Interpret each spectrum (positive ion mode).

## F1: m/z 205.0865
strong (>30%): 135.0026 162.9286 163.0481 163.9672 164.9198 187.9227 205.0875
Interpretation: Reads as inorganic or metal-containing ion. Confidence 0.80. Observed at 2323 s.

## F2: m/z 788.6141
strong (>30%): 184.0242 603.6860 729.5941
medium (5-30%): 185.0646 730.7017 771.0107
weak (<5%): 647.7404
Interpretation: A weak lead: PC 36:1, C44H86NO8P, [M+H]+. Observed at 2329 s.

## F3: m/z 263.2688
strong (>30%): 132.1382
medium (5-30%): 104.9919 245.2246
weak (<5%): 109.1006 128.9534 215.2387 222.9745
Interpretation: Tentative composition C14H35N2O2+. Confidence 0.74. Observed at 2336 s.

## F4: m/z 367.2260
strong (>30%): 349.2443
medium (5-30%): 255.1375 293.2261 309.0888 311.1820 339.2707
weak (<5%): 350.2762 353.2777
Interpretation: The ion is C24H31O3+. This scan alone may not settle the call. Much of the strong signal is not assigned to this ion. Observed at 2350 s.

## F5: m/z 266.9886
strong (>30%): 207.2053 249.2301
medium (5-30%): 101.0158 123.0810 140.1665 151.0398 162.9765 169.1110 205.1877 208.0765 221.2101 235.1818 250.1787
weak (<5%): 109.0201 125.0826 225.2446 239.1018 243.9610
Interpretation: Reads as inorganic or metal-containing ion. This scan alone may not settle the call. Confidence 0.78. Observed at 2351 s.

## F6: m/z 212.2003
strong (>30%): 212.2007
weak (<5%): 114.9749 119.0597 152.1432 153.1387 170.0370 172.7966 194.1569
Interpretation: C13H26NO+; most likely C13H25NO as [M+H]+. No structure assigned. Observed at 2364 s.

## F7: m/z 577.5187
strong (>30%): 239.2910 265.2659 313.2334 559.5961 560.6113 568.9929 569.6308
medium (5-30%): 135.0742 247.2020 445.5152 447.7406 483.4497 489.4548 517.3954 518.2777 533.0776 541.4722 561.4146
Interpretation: Unassigned. Observed at 2368 s.

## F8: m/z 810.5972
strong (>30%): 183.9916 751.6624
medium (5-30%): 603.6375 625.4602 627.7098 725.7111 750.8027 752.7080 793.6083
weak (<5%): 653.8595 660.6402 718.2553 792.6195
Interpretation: Tentative composition C46H85NO8P+. Much of the strong signal is not assigned to this ion. Observed at 2376 s.

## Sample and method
Sample origin: Papio anubis
Instrument: LTQ Orbitrap Velos (Thermo Scientific)
Study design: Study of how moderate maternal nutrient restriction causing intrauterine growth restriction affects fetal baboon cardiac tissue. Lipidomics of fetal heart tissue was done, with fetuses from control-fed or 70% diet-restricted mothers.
Material: fetal cardiac tissue
Project: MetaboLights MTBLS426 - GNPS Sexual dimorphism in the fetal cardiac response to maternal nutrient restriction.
